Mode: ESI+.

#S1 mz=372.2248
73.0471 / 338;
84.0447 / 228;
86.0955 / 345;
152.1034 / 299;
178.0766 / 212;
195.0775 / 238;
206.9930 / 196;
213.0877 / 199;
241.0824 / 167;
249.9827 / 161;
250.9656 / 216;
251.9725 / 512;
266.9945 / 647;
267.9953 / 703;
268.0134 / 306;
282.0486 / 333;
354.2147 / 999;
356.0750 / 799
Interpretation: Neutral losses: H2O to 354.2147. Low-mass fragments fit 86.0955 C5H12N+, 84.0447 C4H6NO+. Elutes at 6.7 min.

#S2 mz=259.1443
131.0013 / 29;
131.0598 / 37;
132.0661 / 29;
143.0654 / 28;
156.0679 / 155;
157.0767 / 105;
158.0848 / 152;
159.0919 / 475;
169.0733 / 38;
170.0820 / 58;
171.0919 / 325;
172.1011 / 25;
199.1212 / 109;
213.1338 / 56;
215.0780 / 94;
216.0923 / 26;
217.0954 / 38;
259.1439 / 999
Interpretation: C15H19N2O2+; most likely C15H18N2O2 as [M+H]+. No structure assigned. Elutes at 6.7 min.
Assigned peaks: 131.0598 C8H7N2+ (C7H12O2 lost); 156.0679 C10H8N2+•; 157.0767 C10H9N2+ (C5H10O2 lost); 158.0848 C10H10N2+•; 159.0919 C10H11N2+ (C5H8O2 lost); 171.0919 C11H11N2+ (C4H8O2 lost); 259.1439 C15H19N2O2+ precursor
Candidates for C15H18N2O2 [M+H]+, with the chance of each: 24% 2-(2-cyclopropylbenzimidazol-1-yl)-3-methylbutanoic acid, CC(C)C(C(=O)O)n1c(C2CC2)nc2ccccc21; 76% not listed

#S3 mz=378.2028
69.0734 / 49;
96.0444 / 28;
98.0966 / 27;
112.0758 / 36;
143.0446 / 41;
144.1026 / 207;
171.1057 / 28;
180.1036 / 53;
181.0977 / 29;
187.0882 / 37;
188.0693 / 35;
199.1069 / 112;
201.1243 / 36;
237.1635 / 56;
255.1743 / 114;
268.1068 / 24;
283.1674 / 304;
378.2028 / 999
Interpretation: Ranked ion formulas (unconfirmed): C19H28N3O5+, score 0.10. Low-mass fragments fit 143.0446 C5H7N2O3+, 98.0966 C6H12N+. Elutes at 6.6 min.

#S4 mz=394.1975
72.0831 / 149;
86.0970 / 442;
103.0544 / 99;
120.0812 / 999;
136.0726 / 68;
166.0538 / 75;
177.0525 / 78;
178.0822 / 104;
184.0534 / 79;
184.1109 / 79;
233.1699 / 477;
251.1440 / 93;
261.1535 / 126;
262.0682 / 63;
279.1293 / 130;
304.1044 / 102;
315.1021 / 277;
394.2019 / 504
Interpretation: Low-mass fragments fit 120.0812 C8H10N+, 103.0544 C8H7+, 86.0970 C5H12N+. Elutes at 6.7 min.

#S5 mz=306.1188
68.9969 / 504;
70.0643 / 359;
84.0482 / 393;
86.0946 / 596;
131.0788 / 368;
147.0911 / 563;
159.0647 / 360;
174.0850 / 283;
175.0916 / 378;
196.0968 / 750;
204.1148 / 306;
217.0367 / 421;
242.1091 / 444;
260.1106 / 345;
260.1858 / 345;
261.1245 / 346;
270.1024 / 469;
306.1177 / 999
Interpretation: Low-mass fragments fit 70.0643 C4H8N+. Elutes at 6.6 min.

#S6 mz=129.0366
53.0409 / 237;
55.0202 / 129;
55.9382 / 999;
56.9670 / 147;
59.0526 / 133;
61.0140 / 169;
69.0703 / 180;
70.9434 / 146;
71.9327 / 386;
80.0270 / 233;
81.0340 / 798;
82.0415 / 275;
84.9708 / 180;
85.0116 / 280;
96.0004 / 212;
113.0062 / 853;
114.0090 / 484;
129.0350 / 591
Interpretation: Neutral losses: CH4S to 81.0340. Low-mass fragments fit 69.0703 C5H9+. Elutes at 6.7 min.

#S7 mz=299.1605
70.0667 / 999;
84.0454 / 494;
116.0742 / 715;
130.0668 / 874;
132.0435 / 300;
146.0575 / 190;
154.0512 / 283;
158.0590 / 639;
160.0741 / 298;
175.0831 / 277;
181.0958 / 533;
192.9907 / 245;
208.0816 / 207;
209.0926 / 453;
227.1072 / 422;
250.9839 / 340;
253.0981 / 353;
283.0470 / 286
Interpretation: Low-mass fragments fit 84.0454 C4H6NO+. Elutes at 6.7 min.

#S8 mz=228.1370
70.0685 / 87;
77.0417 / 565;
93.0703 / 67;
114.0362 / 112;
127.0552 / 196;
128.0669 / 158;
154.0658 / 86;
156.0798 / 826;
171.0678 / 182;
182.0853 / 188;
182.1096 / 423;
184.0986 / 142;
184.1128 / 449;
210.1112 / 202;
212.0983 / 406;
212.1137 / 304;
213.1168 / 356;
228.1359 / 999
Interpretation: Low-mass fragments fit 93.0703 C7H9+. Elutes at 6.7 min.

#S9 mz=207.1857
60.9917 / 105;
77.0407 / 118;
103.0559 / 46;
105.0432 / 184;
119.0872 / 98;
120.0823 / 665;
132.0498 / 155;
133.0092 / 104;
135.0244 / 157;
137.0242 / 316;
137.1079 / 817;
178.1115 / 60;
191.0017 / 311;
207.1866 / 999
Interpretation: Tentative composition C13H23N2+. Much of the strong signal is not assigned to this ion. Elutes at 6.7 min.

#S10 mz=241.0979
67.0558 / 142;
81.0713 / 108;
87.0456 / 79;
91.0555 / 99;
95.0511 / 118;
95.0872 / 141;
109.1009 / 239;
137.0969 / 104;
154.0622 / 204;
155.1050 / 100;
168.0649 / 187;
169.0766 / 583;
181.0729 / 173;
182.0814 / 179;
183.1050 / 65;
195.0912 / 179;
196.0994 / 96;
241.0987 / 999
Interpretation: The ion is C14H13N2O2+. This scan alone may not settle the call. Elutes at 6.7 min.

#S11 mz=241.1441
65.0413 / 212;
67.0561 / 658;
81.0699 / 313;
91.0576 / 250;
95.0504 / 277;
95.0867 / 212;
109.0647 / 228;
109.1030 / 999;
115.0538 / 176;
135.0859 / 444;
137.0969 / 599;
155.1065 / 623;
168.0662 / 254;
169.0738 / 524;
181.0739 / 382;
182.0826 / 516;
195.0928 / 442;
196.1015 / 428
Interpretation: The ion is C13H21O4+. This scan alone may not settle the call. Much of the strong signal is not assigned to this ion. Elutes at 6.7 min.

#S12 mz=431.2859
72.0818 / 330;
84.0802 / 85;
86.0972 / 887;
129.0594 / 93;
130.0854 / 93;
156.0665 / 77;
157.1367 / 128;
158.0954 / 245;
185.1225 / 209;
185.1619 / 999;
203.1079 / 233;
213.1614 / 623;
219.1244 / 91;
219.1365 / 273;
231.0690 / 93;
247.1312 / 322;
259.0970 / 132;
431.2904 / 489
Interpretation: C20H39N4O6+; most likely C20H38N4O6 as [M+H]+. No structure assigned. Likely class: Polypeptides. Elutes at 6.6 min.
Assigned peaks: 72.0818 C4H10N+; 84.0802 C5H10N+; 86.0972 C5H12N+; 156.0665 C7H10NO3+; 203.1079 C13H15O2+; 213.1614 C11H21N2O2+; 219.1365 C12H17N3O+•; 247.1312 C10H19N2O5+ (C10H20N2O lost); 431.2904 C20H39N4O6+ precursor

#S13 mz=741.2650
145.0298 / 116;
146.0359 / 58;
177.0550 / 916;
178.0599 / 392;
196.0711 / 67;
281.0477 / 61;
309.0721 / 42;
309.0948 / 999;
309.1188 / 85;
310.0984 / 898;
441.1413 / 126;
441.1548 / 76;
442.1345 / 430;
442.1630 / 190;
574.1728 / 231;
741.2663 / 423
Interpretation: The ion is C30H46NO20+. Likely class: Cinnamic acids and derivatives. What was isolated is the M+1 isotope of that ion. Elutes at 6.6 min.

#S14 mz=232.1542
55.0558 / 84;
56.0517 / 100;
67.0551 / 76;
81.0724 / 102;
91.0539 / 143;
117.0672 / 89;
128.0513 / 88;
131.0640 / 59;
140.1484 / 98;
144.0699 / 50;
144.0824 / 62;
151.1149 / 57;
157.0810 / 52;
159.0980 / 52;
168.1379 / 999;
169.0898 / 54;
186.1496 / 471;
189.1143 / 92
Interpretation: Tentative composition C11H22NO4+. The call may need more than this one scan. Elutes at 6.7 min.
Assigned peaks: 67.0551 C5H7+ (C6H15NO4 lost); 91.0539 C7H7+ (C4H15NO4 lost); 168.1379 C10H18NO+ (CH2O2 + H2O lost); 186.1496 C10H20NO2+ (CH2O2 lost)

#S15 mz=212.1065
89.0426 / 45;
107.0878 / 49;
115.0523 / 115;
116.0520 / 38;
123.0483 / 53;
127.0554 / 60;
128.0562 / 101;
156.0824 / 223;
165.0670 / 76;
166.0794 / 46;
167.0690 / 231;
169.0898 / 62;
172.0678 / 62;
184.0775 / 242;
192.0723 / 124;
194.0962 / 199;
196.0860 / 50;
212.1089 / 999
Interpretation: Tentative composition C14H14NO+. Elutes at 6.7 min.

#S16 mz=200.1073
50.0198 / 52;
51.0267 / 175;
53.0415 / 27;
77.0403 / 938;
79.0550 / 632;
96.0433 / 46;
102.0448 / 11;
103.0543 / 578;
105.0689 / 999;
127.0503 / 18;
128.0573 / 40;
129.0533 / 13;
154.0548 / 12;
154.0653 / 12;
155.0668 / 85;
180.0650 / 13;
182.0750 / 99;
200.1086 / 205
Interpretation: Tentative composition C13H14NO+. The call may need more than this one scan. Elutes at 6.7 min.

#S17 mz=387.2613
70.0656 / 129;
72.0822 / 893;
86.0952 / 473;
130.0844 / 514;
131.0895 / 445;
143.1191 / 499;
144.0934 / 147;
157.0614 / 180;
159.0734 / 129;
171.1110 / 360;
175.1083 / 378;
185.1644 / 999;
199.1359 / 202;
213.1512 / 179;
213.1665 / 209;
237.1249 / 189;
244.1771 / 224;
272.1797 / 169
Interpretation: Tentative composition C18H35N4O5+. Elutes at 6.7 min.
Assigned peaks: 70.0656 C4H8N+; 143.1191 C7H15N2O+; 144.0934 C11H12+•; 157.0614 C6H9N2O3+; 175.1083 C7H15N2O3+; 185.1644 C10H21N2O+; 199.1359 C14H17N+•; 213.1512 C15H19N+•

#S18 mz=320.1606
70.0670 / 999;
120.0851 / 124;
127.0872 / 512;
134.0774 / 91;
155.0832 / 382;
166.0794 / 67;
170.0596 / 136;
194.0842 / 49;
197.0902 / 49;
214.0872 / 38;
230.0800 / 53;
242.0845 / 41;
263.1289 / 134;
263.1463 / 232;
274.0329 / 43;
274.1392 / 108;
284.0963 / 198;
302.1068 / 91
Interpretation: Tentative composition C16H22N3O4+. This scan alone may not settle the call. Much of the strong signal is not assigned to this ion. Elutes at 6.7 min.

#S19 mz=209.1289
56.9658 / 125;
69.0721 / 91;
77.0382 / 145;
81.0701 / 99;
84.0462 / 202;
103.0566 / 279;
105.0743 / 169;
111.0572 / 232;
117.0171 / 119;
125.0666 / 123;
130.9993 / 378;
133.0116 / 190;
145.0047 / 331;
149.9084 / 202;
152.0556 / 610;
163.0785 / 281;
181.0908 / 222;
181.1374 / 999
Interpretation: Low-mass fragments fit 81.0701 C6H9+, 77.0382 C6H5+. Elutes at 6.6 min.

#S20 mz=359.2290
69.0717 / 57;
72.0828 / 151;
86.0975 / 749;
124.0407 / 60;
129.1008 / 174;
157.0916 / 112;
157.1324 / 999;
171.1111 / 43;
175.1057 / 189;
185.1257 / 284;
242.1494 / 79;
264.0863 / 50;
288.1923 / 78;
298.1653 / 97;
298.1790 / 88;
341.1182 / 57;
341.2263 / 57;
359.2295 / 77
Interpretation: Low-mass fragments fit 124.0407 C6H6NO2+, 86.0975 C5H12N+. Elutes at 6.6 min.

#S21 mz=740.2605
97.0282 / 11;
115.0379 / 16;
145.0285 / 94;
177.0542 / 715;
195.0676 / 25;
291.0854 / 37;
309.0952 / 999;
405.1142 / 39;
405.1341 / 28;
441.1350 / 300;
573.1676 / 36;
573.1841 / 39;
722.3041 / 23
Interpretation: The ion is C30H46NO20+. Likely class: Cinnamic acids and derivatives. Elutes at 6.6 min.
Assigned peaks: 145.0285 C9H5O2+; 177.0542 C10H9O3+

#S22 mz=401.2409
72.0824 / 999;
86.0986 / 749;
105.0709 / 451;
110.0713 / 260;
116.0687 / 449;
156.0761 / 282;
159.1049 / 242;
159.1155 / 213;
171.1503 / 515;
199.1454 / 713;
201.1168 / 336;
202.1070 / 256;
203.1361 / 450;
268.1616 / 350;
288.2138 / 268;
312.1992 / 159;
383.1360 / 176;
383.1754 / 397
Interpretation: Low-mass fragments fit 171.1503 C9H19N2O+, 105.0709 C8H9+. Elutes at 6.6 min.

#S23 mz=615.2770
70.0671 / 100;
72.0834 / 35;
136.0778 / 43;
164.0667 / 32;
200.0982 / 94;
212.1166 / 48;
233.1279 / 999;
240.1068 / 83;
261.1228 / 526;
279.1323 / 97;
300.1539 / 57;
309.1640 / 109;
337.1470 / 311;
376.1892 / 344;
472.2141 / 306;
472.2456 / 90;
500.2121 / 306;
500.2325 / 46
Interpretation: C29H39N6O9+; most likely C29H38N6O9 as [M+H]+. No structure assigned. Likely class: Polypeptides. This scan alone may not settle the call. Elutes at 6.7 min.
Assigned peaks: 309.1640 C24H21+; 472.2456 C25H34N3O6+ (C4H5N3O3 lost); 500.2121 C24H30N5O7+ (C5H9NO2 lost)

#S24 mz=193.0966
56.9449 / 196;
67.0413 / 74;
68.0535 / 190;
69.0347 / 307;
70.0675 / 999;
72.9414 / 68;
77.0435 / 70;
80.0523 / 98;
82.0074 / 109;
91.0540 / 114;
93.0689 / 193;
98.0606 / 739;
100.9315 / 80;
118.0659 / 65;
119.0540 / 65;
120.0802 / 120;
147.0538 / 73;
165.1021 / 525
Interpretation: The ion is C10H13N2O2+. Elutes at 6.6 min.
Assigned peaks: 69.0347 C4H5O+ (C6H8N2O lost); 91.0540 C7H7+ (C3H6N2O2 lost); 98.0606 C5H8NO+ (C5H5NO lost); 118.0659 C8H8N+ (C2H5NO2 lost); 120.0802 C8H10N+ (C2H3NO2 lost); 165.1021 C9H13N2O+ (CO lost)

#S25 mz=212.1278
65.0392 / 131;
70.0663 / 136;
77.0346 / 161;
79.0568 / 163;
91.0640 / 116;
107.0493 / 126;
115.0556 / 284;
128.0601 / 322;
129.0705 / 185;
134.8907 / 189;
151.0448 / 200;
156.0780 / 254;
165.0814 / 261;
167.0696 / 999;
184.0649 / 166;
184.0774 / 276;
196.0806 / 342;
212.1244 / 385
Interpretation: C11H18NO3+; most likely C11H17NO3 as [M+H]+. No structure assigned. Elutes at 6.7 min.

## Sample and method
Source given for the study: vinegar
Acquired on: Agilent 5977B,  TripleTOF5600
Material: commercial vinegar
Dataset: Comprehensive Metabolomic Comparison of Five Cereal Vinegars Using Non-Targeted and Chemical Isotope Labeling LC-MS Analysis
